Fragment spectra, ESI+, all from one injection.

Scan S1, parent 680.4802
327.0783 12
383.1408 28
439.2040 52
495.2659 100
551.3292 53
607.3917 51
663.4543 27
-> [M+NH4]+ of C42H63O4P, probably Tris(2,4-di-tert-butylphenyl)phosphate, CC(C)(C)c1ccc(OP(=O)(Oc2ccc(C(C)(C)C)cc2C(C)(C)C)Oc2ccc(C(C)(C)C)cc2C(C)(C)C)c(C(C)(C)C)c1. Estimated probability 0.84. It comes off at 10.8 min.
Candidates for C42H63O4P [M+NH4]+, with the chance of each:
- Tris(2,4-di-tert-butylphenyl)phosphate, CC(C)(C)c1ccc(OP(=O)(Oc2ccc(C(C)(C)C)cc2C(C)(C)C)Oc2ccc(C(C)(C)C)cc2C(C)(C)C)c(C(C)(C)C)c1, p=0.84
- not listed, p=0.16
Peak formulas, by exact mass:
- 327.0783: C18H16O4P+
- 383.1408: C22H24O4P+
- 439.2040: C26H32O4P+
- 495.2659: C30H40O4P+
- 551.3292: C34H48O4P+
- 607.3917: C38H56O4P+
- 663.4543: C42H64O4P+

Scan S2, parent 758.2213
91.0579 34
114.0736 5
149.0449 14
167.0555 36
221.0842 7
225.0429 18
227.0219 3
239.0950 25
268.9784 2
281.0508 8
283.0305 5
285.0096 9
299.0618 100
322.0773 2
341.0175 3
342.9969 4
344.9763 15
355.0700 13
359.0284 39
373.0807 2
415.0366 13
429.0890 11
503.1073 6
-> Reads as siloxane background ion. Estimated probability 0.95. It comes off at 10.8 min.

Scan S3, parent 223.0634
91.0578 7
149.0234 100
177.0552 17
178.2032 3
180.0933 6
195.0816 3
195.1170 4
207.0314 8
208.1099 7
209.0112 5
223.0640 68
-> Probably not a sample metabolite as such: calcium adduct ion, CaC10H15O3+. Estimated probability 0.57. It comes off at 10.6 min.

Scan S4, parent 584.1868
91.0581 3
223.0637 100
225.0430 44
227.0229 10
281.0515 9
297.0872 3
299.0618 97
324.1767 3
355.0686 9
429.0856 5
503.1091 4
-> Reads as siloxane background ion. Estimated probability 0.95. It comes off at 10.8 min.

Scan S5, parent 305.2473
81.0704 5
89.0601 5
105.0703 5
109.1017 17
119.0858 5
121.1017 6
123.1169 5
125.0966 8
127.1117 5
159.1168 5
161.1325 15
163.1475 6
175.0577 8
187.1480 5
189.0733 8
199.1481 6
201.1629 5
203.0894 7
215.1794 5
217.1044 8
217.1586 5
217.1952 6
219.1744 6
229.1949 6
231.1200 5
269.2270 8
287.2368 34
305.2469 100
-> Ion C20H33O2+, likely [M+H]+ of C20H32O2; structure open. Estimated probability 0.81. It comes off at 10.7 min.
Peak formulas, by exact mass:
- 81.0704: C6H9+
- 105.0703: C8H9+
- 109.1017: C8H13+
- 119.0858: C9H11+
- 121.1017: C9H13+
- 123.1169: C9H15+
- 125.0966: C8H13O+
- 127.1117: C8H15O+
- 159.1168: C12H15+
- 161.1325: C12H17+
- 163.1475: C12H19+
- 187.1480: C14H19+
- 215.1794: C16H23+
- 217.1586: C15H21O+
- 217.1952: C16H25+
- 219.1744: C15H23O+
- 229.1949: C17H25+
- 269.2270: C20H29+
- 287.2368: C20H31O+
- 305.2469: C20H33O2+ precursor

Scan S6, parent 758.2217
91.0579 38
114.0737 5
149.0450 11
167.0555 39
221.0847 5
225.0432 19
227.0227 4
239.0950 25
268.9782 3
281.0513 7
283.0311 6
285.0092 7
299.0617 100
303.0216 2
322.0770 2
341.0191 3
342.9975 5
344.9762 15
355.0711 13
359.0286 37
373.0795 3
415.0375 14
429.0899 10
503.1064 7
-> Reads as siloxane background ion. Estimated probability 0.95. It comes off at 10.6 min.

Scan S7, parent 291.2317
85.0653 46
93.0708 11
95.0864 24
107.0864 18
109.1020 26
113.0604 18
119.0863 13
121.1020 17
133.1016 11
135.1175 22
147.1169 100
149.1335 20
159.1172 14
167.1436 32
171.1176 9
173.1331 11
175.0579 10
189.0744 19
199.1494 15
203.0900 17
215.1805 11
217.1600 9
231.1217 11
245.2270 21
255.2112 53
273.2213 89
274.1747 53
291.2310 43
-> Ion C19H31O2+, likely [M+H]+ of C19H30O2; structure open. Estimated probability 0.77. It comes off at 10.8 min.
Candidates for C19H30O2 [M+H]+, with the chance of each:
- androst-5-en-3beta,17beta-diol, CC12CCC(O)CC1=CCC1C2CCC2(C)C(O)CCC12, p=0.17
- not listed, p=0.83
Peak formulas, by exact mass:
- 85.0653: C5H9O+
- 93.0708: C7H9+
- 95.0864: C7H11+
- 107.0864: C8H11+
- 109.1020: C8H13+
- 113.0604: C6H9O2+
- 119.0863: C9H11+
- 121.1020: C9H13+
- 133.1016: C10H13+
- 135.1175: C10H15+
- 147.1169: C11H15+
- 149.1335: C11H17+
- 159.1172: C12H15+
- 167.1436: C11H19O+
- 173.1331: C13H17+
- 215.1805: C16H23+
- 217.1600: C15H21O+
- 245.2270: C18H29+
- 255.2112: C19H27+
- 273.2213: C19H29O+
- 291.2310: C19H31O2+ precursor

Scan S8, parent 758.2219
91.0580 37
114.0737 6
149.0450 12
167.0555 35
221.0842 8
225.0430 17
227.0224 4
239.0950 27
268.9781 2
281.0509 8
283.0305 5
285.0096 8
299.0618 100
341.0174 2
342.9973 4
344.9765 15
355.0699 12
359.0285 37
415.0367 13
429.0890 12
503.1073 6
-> Reads as siloxane background ion. Estimated probability 0.95. It comes off at 10.7 min.

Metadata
Source given for the study: environmental samples
MS platform: Q Exactive
Preparation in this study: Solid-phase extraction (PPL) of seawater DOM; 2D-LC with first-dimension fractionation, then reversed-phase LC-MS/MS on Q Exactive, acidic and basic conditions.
Sample metadata: setting: surface seawater, pier; method: acidic mobile phase; material: seawater dissolved organic matter
Dataset: 2D-DOM I
Accession: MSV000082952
